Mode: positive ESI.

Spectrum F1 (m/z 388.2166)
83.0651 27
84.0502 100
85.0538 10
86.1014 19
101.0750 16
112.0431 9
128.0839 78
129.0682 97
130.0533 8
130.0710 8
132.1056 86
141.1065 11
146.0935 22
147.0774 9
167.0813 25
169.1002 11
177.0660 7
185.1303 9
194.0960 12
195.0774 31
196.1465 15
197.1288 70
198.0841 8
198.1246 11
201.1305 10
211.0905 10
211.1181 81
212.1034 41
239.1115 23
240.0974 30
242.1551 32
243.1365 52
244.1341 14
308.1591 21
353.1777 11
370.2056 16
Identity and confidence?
Likely formula C16H29N5O6 ([M+H]+, ion C16H30N5O6+). Eluted at 2.2 min.
Ranked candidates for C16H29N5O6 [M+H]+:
7% Gln-Gln-Leu, CC(C)CC(NC(=O)C(CCC(N)=O)NC(=O)C(N)CCC(N)=O)C(=O)O
5% CC(C)CC(NC(=O)C(N)CCC(=O)NC(=O)C(N)CCC(N)=O)C(=O)O (in silico)
4% Gln-Gln-Ile, CCC(C)C(NC(=O)C(CCC(N)=O)NC(=O)C(N)CCC(N)=O)C(=O)O
84% none of these
Fragment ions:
146.0935: C5H12N3O2+
147.0774: C5H11N2O3+
167.0813: C8H11N2O2+
177.0660: C9H9N2O2+
194.0960: C14H12N+
195.0774: C9H11N2O3+
197.1288: C10H17N2O2+
198.1246: C9H16N3O2+
211.1181: C8H19O6+
212.1034: C9H14N3O3+
240.0974: C10H14N3O4+
243.1365: C14H17N3O+•

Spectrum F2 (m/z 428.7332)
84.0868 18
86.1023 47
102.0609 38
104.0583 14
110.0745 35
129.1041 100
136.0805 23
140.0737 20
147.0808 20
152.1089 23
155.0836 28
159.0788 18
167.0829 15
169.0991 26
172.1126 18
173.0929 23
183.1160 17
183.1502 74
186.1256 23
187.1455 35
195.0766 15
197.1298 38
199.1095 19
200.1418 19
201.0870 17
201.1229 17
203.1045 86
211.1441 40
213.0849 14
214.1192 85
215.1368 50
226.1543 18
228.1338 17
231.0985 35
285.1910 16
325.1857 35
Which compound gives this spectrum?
By mass alone: 172.1126 C12H14N+. Eluted at 3.0 min.

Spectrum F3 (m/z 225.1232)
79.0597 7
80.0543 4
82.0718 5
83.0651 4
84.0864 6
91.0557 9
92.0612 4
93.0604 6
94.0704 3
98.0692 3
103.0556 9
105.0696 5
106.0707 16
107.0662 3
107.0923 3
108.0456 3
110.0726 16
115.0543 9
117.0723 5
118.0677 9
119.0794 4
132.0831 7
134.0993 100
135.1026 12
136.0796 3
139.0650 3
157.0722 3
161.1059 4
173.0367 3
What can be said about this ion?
By mass alone: 115.0543 C9H7+, 105.0696 C8H9+. Eluted at 2.6 min.

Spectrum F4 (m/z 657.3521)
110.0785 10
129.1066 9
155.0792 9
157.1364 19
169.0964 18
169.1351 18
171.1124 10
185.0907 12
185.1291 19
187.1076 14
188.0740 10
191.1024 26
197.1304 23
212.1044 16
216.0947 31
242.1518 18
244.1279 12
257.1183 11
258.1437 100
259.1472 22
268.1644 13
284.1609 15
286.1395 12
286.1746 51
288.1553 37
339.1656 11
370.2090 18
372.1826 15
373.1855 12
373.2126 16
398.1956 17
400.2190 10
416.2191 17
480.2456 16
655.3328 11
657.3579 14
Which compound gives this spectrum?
Ion formula probably C28H49N8O10+. This scan alone may not settle the call. Eluted at 2.9 min.
Fragment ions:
171.1124: C8H15N2O2+
185.0907: C6H11N5O2+•
185.1291: C9H17N2O2+
187.1076: C8H15N2O3+
191.1024: C7H15N2O4+
244.1279: C8H16N6O3+•
257.1183: C16H17O3+
258.1437: C9H18N6O3+•
286.1395: C12H20N3O5+
286.1746: C11H22N6O3+•
288.1553: C12H22N3O5+
373.2126: C21H29N2O4+
398.1956: C20H30O8+•
416.2191: C22H30N3O5+
480.2456: C22H34N5O7+
657.3579: C28H49N8O10+ (precursor)

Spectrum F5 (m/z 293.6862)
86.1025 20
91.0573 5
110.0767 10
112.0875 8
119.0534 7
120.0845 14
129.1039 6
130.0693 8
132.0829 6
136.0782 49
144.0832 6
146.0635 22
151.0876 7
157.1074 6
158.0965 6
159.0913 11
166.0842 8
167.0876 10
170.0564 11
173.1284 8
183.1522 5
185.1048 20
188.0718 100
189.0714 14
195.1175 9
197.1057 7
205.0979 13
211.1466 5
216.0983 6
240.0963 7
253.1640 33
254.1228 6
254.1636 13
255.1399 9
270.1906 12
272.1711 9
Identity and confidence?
Unassigned. Eluted at 2.8 min.

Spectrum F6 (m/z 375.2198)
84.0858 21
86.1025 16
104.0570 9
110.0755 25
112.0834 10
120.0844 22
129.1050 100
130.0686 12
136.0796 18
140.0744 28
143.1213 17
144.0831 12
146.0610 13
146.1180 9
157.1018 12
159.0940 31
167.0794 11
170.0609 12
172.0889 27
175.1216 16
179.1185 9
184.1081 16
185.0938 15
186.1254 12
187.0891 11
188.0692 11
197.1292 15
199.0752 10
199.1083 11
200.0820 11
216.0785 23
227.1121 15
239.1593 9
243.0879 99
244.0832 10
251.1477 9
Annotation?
By mass alone: 157.1018 C12H13+, 146.1180 C7H16NO2+. Eluted at 3.2 min.

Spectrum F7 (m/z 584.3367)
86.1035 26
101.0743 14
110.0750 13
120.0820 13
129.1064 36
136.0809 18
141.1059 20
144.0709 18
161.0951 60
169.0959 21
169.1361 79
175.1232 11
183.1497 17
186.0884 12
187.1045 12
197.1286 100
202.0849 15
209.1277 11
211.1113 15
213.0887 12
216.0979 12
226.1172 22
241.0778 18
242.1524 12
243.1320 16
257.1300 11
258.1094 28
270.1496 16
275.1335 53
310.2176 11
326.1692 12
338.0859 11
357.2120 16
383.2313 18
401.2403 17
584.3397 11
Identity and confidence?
Likely formula C26H45N7O8 ([M+H]+, ion C26H46N7O8+). Likely class: Polypeptides. This scan alone may not settle the call. Eluted at 3.0 min.
Fragment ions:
161.0951: C9H11N3+•
169.0959: C6H11N5O+•
175.1232: C11H15N2+
183.1497: C10H19N2O+
186.0884: C7H12N3O3+
197.1286: C10H17N2O2+
211.1113: C15H15O+
213.0887: C10H9N6+
216.0979: C8H14N3O4+
241.0778: C5H13N4O7+
243.1320: C9H17N5O3+•
257.1300: C15H17N2O2+
270.1496: C17H20NO2+
275.1335: C8H17N7O4+•
310.2176: C21H28NO+
401.2403: C18H33N4O6+
584.3397: C26H46N7O8+ (precursor)

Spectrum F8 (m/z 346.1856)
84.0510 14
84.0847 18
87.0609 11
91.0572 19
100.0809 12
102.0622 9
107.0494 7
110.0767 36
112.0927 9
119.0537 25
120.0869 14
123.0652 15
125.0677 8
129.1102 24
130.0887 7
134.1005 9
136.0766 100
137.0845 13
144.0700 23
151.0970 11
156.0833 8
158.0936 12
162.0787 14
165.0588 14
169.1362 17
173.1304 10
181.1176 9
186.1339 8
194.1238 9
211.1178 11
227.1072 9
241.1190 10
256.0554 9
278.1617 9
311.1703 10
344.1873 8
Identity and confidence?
By mass alone: 136.0766 C8H10NO+, 107.0494 C7H7O+. Often a marker: 136.0766 (tyrosine immonium); isomers are possible. Eluted at 2.7 min.

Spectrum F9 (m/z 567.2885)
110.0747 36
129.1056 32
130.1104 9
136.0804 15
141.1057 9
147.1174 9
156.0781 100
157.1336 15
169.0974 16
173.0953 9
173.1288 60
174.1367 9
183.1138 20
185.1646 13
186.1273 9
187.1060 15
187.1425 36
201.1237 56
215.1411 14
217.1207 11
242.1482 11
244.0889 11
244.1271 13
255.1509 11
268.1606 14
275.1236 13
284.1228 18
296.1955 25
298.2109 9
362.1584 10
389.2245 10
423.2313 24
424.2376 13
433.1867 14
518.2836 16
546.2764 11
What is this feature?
By mass alone: 147.1174 C11H15+. Eluted at 3.2 min.

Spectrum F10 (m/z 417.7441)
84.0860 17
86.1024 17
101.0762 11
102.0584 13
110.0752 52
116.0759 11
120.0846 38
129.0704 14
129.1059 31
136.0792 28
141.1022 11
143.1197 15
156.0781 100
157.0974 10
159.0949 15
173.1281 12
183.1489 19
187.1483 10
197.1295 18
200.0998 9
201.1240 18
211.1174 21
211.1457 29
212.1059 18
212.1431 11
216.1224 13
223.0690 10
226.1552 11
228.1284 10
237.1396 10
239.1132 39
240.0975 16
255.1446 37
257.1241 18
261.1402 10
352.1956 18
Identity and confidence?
By mass alone: 129.0704 C10H9+. Eluted at 3.3 min.

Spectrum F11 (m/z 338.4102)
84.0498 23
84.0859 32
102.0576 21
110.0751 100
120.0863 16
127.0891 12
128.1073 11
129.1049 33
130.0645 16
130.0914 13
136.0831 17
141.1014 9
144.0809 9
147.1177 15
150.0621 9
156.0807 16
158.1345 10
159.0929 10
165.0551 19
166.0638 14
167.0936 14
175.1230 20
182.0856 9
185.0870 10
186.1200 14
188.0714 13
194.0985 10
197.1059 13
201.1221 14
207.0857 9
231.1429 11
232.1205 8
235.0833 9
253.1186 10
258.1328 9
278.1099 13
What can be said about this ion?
By mass alone: 130.0645 C9H8N+, 128.1073 C7H14NO+. Often a marker: 130.0645 (indole methylene); isomers are possible. Eluted at 2.6 min.

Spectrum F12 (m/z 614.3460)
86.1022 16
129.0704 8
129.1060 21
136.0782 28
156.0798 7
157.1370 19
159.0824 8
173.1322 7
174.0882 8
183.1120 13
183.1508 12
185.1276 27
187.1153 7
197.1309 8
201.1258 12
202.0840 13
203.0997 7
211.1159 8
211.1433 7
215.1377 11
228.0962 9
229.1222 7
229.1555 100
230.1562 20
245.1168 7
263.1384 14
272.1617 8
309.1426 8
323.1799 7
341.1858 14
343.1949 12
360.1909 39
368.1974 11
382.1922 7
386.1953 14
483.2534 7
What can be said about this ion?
By mass alone: 173.1322 C13H17+, 129.0704 C10H9+. Eluted at 3.3 min.

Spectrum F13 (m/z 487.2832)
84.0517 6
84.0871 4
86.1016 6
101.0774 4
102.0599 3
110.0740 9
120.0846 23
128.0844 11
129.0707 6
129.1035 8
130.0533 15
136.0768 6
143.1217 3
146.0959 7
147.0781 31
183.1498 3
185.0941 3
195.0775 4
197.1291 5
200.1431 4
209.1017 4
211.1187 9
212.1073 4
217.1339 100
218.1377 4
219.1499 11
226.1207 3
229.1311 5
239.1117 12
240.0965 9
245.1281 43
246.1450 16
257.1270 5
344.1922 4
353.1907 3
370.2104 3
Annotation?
By mass alone: 146.0959 C10H12N+, 136.0768 C8H10NO+, 129.0707 C10H9+. Eluted at 3.0 min.

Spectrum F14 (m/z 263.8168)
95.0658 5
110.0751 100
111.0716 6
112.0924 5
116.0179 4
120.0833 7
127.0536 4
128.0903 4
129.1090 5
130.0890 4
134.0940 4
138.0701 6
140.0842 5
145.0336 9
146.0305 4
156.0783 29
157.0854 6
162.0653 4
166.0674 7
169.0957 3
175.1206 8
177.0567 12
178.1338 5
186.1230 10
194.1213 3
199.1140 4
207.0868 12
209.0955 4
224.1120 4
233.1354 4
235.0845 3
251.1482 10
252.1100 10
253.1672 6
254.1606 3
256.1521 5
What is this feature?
Ion formula probably C3BrKNO2S2+. Much of the strong signal is not assigned to this ion. Eluted at 2.6 min.

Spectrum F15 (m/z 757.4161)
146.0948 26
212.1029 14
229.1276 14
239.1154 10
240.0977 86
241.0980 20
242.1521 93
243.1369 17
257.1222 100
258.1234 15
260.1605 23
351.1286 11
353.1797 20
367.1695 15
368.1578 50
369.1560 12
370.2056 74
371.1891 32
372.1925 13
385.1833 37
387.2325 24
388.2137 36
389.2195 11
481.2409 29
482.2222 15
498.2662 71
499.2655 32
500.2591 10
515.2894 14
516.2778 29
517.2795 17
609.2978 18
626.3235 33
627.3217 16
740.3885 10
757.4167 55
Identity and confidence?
Ranked ion formulas (unconfirmed): C36H61N4O13+ (score 0.09, explains 100%). Eluted at 3.0 min.

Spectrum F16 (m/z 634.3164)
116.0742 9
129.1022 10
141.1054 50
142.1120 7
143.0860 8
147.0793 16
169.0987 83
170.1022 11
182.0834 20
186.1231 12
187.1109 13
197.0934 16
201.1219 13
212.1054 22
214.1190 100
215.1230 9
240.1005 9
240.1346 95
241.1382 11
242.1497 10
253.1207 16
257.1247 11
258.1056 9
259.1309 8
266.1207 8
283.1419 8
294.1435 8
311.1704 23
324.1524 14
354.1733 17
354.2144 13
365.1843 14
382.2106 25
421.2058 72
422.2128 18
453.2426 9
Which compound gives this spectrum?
Ion formula probably C27H45N7NaO9+. This ion alone may not settle the call. Eluted at 3.0 min.
Fragment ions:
129.1022: C6H13N2O+
143.0860: C11H11+
182.0834: C12H10N2+•
186.1231: C8H16N3O2+
187.1109: C11H13N3+•
201.1219: C7H18N2NaO3+
212.1054: C12H15NNaO+
214.1190: C9H16N3O3+
240.1346: C11H18N3O3+
242.1497: C11H20N3O3+
453.2426: C18H34N6NaO6+

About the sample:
Source: Mus musculus
Mass spectrometer: maXis 4G
Preparation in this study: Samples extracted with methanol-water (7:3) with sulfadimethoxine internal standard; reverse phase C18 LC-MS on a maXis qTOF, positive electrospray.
Sample metadata: material: stomach; extract: methanol-water (7:3); treatment: PLT bile acid gavage
Project: Bile acids gavage experiment
